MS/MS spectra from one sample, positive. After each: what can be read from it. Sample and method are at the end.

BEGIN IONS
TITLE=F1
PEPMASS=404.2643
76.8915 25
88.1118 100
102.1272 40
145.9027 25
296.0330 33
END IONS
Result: Ion formula probably C20H38NO7+. (p = 0.51). RT = 21.0 min Collision energy 30.
Annotated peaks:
  102.1272: C6H16N+
  88.1118: C5H14N+

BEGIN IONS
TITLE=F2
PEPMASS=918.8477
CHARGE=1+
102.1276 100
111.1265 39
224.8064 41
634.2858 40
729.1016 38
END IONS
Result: The ion is C58H112NO6+. Much of the strong signal is not assigned to this ion. RT = 21.0 min Collision energy 30.

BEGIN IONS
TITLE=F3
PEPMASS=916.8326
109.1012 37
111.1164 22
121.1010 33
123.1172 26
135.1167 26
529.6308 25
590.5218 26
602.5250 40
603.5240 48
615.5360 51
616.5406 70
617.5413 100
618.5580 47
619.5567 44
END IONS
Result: The ion is C58H110NO6+. RT = 21.0 min Collision energy 30.

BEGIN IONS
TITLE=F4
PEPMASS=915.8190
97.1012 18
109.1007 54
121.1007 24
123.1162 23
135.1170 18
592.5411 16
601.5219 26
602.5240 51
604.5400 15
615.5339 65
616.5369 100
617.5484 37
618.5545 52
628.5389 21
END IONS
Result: The ion is C58H108NO6+. Likely class: Glycerolipids. The selected precursor is its M+1 isotope peak. (p = 0.96). RT = 21.0 min Collision energy 30.

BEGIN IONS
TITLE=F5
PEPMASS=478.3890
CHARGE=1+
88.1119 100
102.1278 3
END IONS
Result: Ion formula probably C29H52NO4+. Likely class: Steroids and steroid derivatives. (p = 0.87). RT = 21.0 min Collision energy 30.
Annotated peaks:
  88.1119: C5H14N+

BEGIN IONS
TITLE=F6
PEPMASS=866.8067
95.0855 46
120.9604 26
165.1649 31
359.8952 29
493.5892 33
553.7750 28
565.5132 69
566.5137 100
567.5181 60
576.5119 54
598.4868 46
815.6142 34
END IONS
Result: Ion formula probably C54H106NO6+. The selected precursor is its M+2 isotope peak. RT = 21.0 min Collision energy 30.

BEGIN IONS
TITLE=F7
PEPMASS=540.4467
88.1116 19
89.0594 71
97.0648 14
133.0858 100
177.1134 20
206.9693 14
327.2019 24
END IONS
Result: [M+NH4]+ of C28H58O8; a weak lead is CCCCCCCCCCCCCCOCCOCCOCCOCCOCCOCCOCCO or something close to it. Likely class: Organooxygen compounds. (p = 0.58). RT = 21.0 min Collision energy 30.
Chance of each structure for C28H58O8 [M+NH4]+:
  CCCCCCCCCCCCCCOCCOCCOCCOCCOCCOCCOCCO 58%
  something else 42%
Annotated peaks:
  97.0648: C6H9O+

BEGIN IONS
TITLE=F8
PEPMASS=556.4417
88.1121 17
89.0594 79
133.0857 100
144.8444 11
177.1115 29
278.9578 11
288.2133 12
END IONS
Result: [M+NH4]+ of C28H58O9; probably Octaethylene glycol monododecyl ether, CCCCCCCCCCCCOCCOCCOCCOCCOCCOCCOCCOCCO or a near isomer. Likely class: Organooxygen compounds. (p = 0.72). RT = 21.0 min Collision energy 30.
Chance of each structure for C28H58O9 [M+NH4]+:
  Octaethylene glycol monododecyl ether, CCCCCCCCCCCCOCCOCCOCCOCCOCCOCCOCCOCCO 72%
  something else 28%
Annotated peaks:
  177.1115: C8H17O4+
  133.0857: C6H13O3+
  89.0594: C4H9O2+

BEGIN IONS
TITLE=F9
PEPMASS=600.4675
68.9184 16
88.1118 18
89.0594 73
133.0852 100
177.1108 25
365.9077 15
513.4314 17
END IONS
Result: [M+NH4]+ of C30H62O10; probably Polidocanol, CCCCCCCCCCCCOCCOCCOCCOCCOCCOCCOCCOCCOCCO or a near isomer. Likely class: Organooxygen compounds. (p = 0.80). RT = 21.0 min Collision energy 30.
Chance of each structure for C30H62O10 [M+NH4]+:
  Polidocanol, CCCCCCCCCCCCOCCOCCOCCOCCOCCOCCOCCOCCOCCO 80%
  something else 20%
Annotated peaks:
  133.0852: C6H13O3+
  89.0594: C4H9O2+

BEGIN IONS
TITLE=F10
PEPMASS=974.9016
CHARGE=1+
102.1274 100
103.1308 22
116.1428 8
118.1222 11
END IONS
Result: Ion formula probably C62H118NO6+. The selected precursor is its M+2 isotope peak. (p = 0.62). RT = 21.0 min Collision energy 30.

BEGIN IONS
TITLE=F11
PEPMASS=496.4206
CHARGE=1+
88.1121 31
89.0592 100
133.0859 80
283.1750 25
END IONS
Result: Ion formula probably C26H58NO7+. (p = 0.68). RT = 21.0 min Collision energy 30.
Annotated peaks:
  283.1750: C12H27O7+

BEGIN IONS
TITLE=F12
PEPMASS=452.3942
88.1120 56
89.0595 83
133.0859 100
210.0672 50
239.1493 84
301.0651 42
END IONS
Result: Ion formula probably C24H54NO6+. Likely class: Organooxygen compounds. (p = 0.80). RT = 21.0 min Collision energy 30.
Annotated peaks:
  239.1493: C10H23O6+

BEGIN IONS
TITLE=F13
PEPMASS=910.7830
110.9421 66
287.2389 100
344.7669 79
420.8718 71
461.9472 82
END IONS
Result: Ion formula probably C58H104NO6+. This scan alone may not settle the call. Much of the strong signal is not assigned to this ion. The spectrum may be mixed. RT = 21.0 min Collision energy 30.

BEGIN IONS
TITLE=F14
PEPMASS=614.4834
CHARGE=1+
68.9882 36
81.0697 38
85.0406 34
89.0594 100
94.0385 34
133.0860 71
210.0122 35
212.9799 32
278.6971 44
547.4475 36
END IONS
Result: Ion formula probably C31H68NO10+. RT = 21.0 min Collision energy 30.

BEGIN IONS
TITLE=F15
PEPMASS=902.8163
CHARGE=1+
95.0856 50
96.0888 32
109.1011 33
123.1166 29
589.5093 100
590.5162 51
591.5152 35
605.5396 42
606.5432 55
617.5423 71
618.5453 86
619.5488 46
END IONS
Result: The ion is C57H108NO6+. RT = 21.0 min Collision energy 30.

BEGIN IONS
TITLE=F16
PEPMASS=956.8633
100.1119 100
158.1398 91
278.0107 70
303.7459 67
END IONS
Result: Ion formula probably C61H114NO6+. RT = 21.0 min Collision energy 30.

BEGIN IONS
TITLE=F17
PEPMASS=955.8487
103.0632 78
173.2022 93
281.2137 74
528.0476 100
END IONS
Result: Ion formula probably C61H112NO6+. The selected precursor is its M+1 isotope peak. RT = 21.1 min Collision energy 30.

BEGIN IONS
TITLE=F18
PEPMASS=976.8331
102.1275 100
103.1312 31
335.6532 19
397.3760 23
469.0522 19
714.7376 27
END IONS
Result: Ion formula probably C61H111NNaO6+. Another ion of the same compound would help confirm this. RT = 21.1 min Collision energy 30.

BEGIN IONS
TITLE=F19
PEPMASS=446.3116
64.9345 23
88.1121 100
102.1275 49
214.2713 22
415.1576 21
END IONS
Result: Fragments with one fitting formula: 102.1275 C6H16N+, 88.1121 C5H14N+. Candidate ion formulas, none certain: C23H44NO7+ (score 0.26, explains 55%). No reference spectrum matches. RT = 21.1 min Collision energy 30.

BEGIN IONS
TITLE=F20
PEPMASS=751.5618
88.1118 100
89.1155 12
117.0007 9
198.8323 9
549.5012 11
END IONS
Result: Ion formula probably C46H75N2O6+. (p = 0.51). RT = 21.1 min Collision energy 30.
Annotated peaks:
  549.5012: C39H65O+
  88.1118: C5H14N+

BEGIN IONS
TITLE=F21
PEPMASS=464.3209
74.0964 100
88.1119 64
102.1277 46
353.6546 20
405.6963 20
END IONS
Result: Fragments with one fitting formula: 102.1277 C6H16N+, 88.1119 C5H14N+, 74.0964 C4H12N+. Candidate ion formulas, none certain: C23H46NO8+ (score 0.22, explains 73%). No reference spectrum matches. RT = 21.1 min Collision energy 30.

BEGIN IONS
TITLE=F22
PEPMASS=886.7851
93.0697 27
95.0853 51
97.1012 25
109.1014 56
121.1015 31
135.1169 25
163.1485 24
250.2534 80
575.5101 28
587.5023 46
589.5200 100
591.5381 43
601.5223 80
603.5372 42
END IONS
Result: The ion is C56H104NO6+. Likely class: Glycerolipids. (p = 1.00). RT = 21.1 min Collision energy 30.
Annotated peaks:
  587.5023: C38H67O4+
  250.2534: C17H32N+
  163.1485: C12H19+
  135.1169: C10H15+
  121.1015: C9H13+
  109.1014: C8H13+
  97.1012: C7H13+
  95.0853: C7H11+
  93.0697: C7H9+

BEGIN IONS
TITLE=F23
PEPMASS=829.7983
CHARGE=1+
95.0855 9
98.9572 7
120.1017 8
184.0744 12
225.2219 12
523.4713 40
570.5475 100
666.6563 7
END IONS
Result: Fragments with one fitting formula: 120.1017 C5H14NO2+, 95.0855 C7H11+. No confident formula. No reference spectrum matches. RT = 21.1 min Collision energy 30.

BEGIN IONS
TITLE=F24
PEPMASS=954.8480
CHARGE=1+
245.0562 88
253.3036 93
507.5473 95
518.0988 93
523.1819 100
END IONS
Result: Ion formula probably C61H112NO6+. Much of the strong signal is not assigned to this ion. RT = 21.1 min Collision energy 30.

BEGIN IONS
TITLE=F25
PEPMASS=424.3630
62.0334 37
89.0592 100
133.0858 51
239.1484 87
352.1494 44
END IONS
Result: [M+NH4]+ of C22H46O6; a weak lead is Laureth-5, CCCCCCCCCCCCOCCOCCOCCOCCOCCO or something close to it. Likely class: Organooxygen compounds. (p = 0.59). RT = 21.1 min Collision energy 30.
Chance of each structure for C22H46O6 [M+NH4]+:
  Laureth-5, CCCCCCCCCCCCOCCOCCOCCOCCOCCO 59%
  CCCCCCC(C)CCCCOCCOCCOCCOCCOCCO 4%
  CCCCCCCC(CC)CCOCCOCCOCCOCCOCCO 3%
  CCCCCCCCCC(CC)OCCOCCOCCOCCOCCO 3%
  something else 31%
Annotated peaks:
  239.1484: C10H23O6+

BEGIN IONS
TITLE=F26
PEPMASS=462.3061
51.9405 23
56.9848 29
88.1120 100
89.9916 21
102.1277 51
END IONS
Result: Fragments with one fitting formula: 102.1277 C6H16N+, 88.1120 C5H14N+. Candidate ion formulas, none certain: C23H44NO8+ (score 0.28, explains 54%). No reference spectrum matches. RT = 21.1 min Collision energy 30.

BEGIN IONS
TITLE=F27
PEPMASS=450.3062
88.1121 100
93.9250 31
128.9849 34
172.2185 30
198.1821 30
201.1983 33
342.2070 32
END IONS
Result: Ion formula probably C22H44NO8+. Another ion of the same compound would help confirm this. Much of the strong signal is not assigned to this ion. RT = 21.1 min Collision energy 30.

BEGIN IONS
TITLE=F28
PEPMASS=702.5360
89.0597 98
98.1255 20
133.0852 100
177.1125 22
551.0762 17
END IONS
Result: [M+NH4]+ of C35H72O12; a weak lead is CCCCCCCCCCCCCOCCOCCOCCOCCOCCOCCOCCOCCOCCOCCOCCO or something close to it. Likely class: Organooxygen compounds. (p = 0.51). RT = 21.1 min Collision energy 30.
Chance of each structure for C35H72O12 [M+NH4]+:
  CCCCCCCCCCCCCOCCOCCOCCOCCOCCOCCOCCOCCOCCOCCOCCO 15%
  something else 85%
Annotated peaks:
  177.1125: C8H17O4+
  133.0852: C6H13O3+
  89.0597: C4H9O2+

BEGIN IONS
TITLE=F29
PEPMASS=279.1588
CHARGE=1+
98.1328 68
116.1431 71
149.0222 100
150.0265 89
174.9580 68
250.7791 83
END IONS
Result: Ion C16H23O4+, likely [M+H]+ of C16H22O4; structure open. Much of the strong signal is not assigned to this ion. RT = 21.1 min Collision energy 30.

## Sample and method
Organism: Caenorhabditis elegans
Acquired on: Thermo Orbitrap ID-X Tribrid
Sample: material: whole worms (day 1 adults); method: positive mode lipidomics, C18; genotype: osm-8(dr170) ptr-23(dr180) double mutant; medium: NGM plates with OP50, 51 mM NaCl; time: day 1 adult; sample source: C.Elegans tissue
Title: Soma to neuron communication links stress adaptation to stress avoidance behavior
